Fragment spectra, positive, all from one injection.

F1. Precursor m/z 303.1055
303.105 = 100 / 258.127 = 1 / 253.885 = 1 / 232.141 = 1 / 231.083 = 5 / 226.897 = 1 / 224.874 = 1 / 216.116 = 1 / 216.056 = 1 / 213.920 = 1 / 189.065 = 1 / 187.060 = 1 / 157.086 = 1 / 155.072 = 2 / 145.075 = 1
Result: Ion formula probably C12H16N4NaO4+. (p = 0.55). tR 1.8 min.
Annotated peaks: 145.075 C7H10N2Na+ | 187.060 C7H8N4NaO+ | 216.116 C12H14N3O+ loss of H2NNaO3 | 231.083 C9H12N4NaO2+ loss of C3H4O2 | 303.105 precursor

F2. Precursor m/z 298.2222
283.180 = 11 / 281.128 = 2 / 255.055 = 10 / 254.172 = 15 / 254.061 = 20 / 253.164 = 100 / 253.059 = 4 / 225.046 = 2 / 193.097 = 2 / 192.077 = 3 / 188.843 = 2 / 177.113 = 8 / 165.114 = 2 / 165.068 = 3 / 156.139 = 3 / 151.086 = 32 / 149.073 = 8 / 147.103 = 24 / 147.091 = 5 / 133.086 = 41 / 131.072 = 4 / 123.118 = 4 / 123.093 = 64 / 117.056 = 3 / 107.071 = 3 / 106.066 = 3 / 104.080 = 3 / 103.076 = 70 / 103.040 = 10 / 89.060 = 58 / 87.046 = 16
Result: Precursor loses C2H7N to 253.164. Fragments with one fitting formula: 123.093 C7H11N2+, 89.060 C4H9O2+, 87.046 C4H7O2+. No confident formula. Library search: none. tR 1.9 min.

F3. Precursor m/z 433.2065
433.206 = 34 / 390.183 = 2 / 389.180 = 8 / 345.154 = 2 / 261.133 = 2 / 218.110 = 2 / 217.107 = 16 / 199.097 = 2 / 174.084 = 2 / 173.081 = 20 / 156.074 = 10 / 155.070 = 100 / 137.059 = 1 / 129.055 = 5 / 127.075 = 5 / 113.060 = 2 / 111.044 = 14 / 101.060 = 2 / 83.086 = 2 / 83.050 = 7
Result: [M+H]+ of C20H32O10; best candidate, uncertain: 1,4,7,14,17,20-hexaoxacyclohexacosane-8,13,21,26-tetrone, O=C1CCCCC(=O)OCCOCCOC(=O)CCCCC(=O)OCCOCCO1. Likely class: Carboxylic acids and derivatives. (p = 0.67). tR 1.9 min.
Annotated peaks: 83.050 C5H7O+ | 111.044 C6H7O2+ | 127.075 C7H11O2+ | 129.055 C6H9O3+ | 173.081 C8H13O4+ | 217.107 C10H17O5+ | 389.180 C18H29O9+ loss of C2H4O | 433.206 precursor
Chance of each structure for C20H32O10 [M+H]+: 1,4,7,14,17,20-hexaoxacyclohexacosane-8,13,21,26-tetrone, O=C1CCCCC(=O)OCCOCCOC(=O)CCCCC(=O)OCCOCCO1: 67% | something else: 33%

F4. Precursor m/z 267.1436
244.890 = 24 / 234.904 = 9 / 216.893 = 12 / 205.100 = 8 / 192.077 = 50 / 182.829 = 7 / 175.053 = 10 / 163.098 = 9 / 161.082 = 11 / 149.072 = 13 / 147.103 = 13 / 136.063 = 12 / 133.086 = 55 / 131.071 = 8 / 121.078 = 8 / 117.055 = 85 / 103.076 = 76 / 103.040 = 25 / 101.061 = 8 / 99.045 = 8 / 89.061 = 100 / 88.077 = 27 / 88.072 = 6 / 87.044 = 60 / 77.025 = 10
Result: Likely formula C11H22O7 ([M+H]+, ion C11H23O7+). (p = 0.86). tR 1.9 min.
Annotated peaks: 77.025 C2H5O3+ | 87.044 C4H7O2+ | 89.061 C4H9O2+ | 99.045 C5H7O2+ | 101.061 C5H9O2+ | 103.040 C4H7O3+ | 103.076 C5H11O2+ | 117.055 C5H9O3+ | 131.071 C6H11O3+ | 147.103 C7H15O3+ | 161.082 C7H13O4+ | 163.098 C7H15O4+

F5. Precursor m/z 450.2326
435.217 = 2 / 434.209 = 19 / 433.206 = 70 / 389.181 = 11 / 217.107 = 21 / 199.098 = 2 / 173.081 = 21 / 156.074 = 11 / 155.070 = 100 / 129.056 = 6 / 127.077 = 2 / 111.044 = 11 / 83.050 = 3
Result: Likely 1,4,7,14,17,20-hexaoxacyclohexacosane-8,13,21,26-tetrone, O=C1CCCCC(=O)OCCOCCOC(=O)CCCCC(=O)OCCOCCO1 (C20H32O10, [M+NH4]+). Likely class: Carboxylic acids and derivatives. (p = 0.74). tR 1.8 min.
Annotated peaks: 111.044 C6H7O2+ | 129.056 C6H9O3+ | 173.081 C8H13O4+ | 217.107 C10H17O5+ | 389.181 C18H29O9+ loss of C2H7NO | 433.206 C20H33O10+ loss of NH3
Chance of each structure for C20H32O10 [M+NH4]+: 1,4,7,14,17,20-hexaoxacyclohexacosane-8,13,21,26-tetrone, O=C1CCCCC(=O)OCCOCCOC(=O)CCCCC(=O)OCCOCCO1: 74% | something else: 26%

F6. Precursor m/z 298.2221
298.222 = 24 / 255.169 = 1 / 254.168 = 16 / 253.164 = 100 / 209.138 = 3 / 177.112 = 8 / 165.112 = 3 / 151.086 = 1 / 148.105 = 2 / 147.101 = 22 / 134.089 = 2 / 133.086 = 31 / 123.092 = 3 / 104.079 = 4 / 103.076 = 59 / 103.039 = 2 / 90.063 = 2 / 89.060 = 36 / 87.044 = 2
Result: Ion formula probably C13H32NO6+. (p = 0.57). tR 1.8 min.
Annotated peaks: 89.060 C4H9O2+ | 103.076 C5H11O2+ | 147.101 C7H15O3+ | 253.164 C11H25O6+ loss of C2H7N | 298.222 precursor

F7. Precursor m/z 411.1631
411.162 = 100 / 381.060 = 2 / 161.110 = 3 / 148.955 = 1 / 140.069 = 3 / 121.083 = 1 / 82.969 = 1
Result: Likely formula C16H22N6O7 ([M+H]+, ion C16H23N6O7+). This scan alone may not settle the call. (p = 0.75). tR 1.8 min.
Annotated peaks: 161.110 C10H13N2+ | 411.162 precursor

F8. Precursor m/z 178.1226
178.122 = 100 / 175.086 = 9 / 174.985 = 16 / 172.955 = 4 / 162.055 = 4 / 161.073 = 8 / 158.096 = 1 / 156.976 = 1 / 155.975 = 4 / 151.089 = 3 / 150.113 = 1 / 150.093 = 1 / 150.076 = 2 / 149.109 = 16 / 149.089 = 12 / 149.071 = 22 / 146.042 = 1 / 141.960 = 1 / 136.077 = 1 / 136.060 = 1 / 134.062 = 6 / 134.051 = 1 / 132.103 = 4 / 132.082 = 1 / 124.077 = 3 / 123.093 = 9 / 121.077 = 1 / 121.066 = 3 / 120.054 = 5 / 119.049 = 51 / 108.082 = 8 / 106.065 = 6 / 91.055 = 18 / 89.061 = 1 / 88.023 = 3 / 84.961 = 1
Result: Composition C11H16NO+; not identified further. tR 1.8 min.

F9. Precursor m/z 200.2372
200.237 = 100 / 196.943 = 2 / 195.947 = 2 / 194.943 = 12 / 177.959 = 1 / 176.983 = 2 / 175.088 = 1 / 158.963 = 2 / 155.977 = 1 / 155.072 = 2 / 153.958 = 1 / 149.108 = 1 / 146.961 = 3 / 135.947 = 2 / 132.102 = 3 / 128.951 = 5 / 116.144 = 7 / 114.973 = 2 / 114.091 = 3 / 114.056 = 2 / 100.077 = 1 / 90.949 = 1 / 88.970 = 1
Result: Ion formula probably C13H30N+. This scan alone may not settle the call. tR 1.8 min.

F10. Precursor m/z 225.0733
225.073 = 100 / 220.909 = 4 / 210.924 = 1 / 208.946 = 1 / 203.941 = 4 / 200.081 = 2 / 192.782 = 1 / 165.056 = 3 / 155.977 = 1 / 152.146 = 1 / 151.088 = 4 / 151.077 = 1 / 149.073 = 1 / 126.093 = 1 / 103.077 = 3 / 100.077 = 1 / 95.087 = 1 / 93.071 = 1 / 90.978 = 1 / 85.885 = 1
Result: Composition C9H14NaO5+; not identified further. Another ion of the same compound would help confirm this. tR 1.7 min.

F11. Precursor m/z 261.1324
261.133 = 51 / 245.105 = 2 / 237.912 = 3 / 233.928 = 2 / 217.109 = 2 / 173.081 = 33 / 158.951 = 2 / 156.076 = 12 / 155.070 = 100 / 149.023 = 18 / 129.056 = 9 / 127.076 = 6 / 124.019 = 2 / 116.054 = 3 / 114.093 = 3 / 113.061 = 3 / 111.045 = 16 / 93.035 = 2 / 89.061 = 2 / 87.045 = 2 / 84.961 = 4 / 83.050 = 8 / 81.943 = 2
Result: Probably not a sample metabolite as such: magnesium adduct ion, MgC12H19N3O2+. (p = 0.65). tR 1.9 min.

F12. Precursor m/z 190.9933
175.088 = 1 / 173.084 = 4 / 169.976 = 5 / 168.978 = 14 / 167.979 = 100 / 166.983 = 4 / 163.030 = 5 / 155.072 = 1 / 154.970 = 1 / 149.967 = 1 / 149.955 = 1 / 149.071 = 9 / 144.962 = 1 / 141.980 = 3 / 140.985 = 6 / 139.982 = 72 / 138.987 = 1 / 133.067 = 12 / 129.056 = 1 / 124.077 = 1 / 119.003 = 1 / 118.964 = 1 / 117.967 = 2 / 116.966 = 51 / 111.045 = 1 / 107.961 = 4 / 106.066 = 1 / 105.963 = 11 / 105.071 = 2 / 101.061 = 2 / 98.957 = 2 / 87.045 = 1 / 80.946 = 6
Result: Reads as inorganic or metal-containing ion. (p = 0.80). tR 1.8 min.

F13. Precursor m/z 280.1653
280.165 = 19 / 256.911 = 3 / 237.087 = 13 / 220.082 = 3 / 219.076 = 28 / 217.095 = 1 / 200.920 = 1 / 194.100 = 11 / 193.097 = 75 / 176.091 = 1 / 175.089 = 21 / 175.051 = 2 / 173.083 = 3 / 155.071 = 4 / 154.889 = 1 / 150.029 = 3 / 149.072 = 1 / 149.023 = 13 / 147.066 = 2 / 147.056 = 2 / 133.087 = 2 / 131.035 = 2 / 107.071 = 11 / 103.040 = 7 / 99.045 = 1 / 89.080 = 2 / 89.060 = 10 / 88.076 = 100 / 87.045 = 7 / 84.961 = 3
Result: Ion formula probably C14H22N3O3+. (p = 0.52). tR 1.7 min.
Annotated peaks: 87.045 C4H7O2+ | 88.076 C4H10NO+ | 103.040 C4H7O3+ | 107.071 C4H11O3+ | 149.023 C8H5O3+ | 175.089 C10H11N2O+ | 193.097 C10H13N2O2+ loss of C4H9NO | 280.165 precursor

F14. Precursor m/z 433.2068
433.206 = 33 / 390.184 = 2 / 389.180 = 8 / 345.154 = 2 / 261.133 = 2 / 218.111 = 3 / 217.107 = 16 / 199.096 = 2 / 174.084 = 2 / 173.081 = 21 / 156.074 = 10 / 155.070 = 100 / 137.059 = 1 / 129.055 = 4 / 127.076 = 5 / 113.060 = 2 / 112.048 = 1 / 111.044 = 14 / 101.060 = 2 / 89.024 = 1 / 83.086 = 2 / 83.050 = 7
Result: [M+H]+ of C20H32O10; best candidate, uncertain: 1,4,7,14,17,20-hexaoxacyclohexacosane-8,13,21,26-tetrone, O=C1CCCCC(=O)OCCOCCOC(=O)CCCCC(=O)OCCOCCO1. Likely class: Carboxylic acids and derivatives. (p = 0.67). tR 1.8 min.
Annotated peaks: 83.050 C5H7O+ | 111.044 C6H7O2+ | 127.076 C7H11O2+ | 129.055 C6H9O3+ | 173.081 C8H13O4+ | 217.107 C10H17O5+ | 389.180 C18H29O9+ loss of C2H4O | 433.206 precursor
Chance of each structure for C20H32O10 [M+H]+: 1,4,7,14,17,20-hexaoxacyclohexacosane-8,13,21,26-tetrone, O=C1CCCCC(=O)OCCOCCOC(=O)CCCCC(=O)OCCOCCO1: 67% | something else: 33%

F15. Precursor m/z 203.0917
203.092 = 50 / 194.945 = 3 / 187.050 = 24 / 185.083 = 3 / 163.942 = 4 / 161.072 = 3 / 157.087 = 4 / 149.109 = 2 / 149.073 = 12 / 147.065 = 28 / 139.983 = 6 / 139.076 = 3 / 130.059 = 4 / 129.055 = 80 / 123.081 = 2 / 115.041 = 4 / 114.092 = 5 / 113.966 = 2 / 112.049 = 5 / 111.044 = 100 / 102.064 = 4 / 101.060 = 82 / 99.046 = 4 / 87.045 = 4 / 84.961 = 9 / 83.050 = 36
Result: Likely formula C9H14O5 ([M+H]+, ion C9H15O5+). (p = 0.71). tR 1.8 min.
Annotated peaks: 83.050 C5H7O+ | 87.045 C4H7O2+ | 99.046 C5H7O2+ | 101.060 C5H9O2+ | 111.044 C6H7O2+ loss of C3H8O3 | 129.055 C6H9O3+ loss of C3H6O2 | 147.065 C6H11O4+ loss of C3H4O | 157.087 C8H13O3+ loss of CH2O2 | 203.092 precursor
Chance of each structure: 6-(2,3-dihydroxypropoxy)-6-oxohexanoic acid, O=C(O)CCCCC(=O)OCC(O)CO as [M+H-H2O]+: 9% | 6-(oxiran-2-ylmethoxy)-6-oxohexanoic acid, O=C(O)CCCCC(=O)OCC1CO1 as [M+H]+: 3% | O=C1CCCCC(=O)OCC(O)CO1 as [M+H]+ (in silico): 3% | something else: 85%

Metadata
Organism: Homo sapiens
Instrument: Q Exactive
Study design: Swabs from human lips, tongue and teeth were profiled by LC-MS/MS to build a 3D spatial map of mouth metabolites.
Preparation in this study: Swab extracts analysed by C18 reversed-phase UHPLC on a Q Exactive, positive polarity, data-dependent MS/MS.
Material: mouth swab
Method: C18 RP-UHPLC, Q Exactive, positive mode
Project: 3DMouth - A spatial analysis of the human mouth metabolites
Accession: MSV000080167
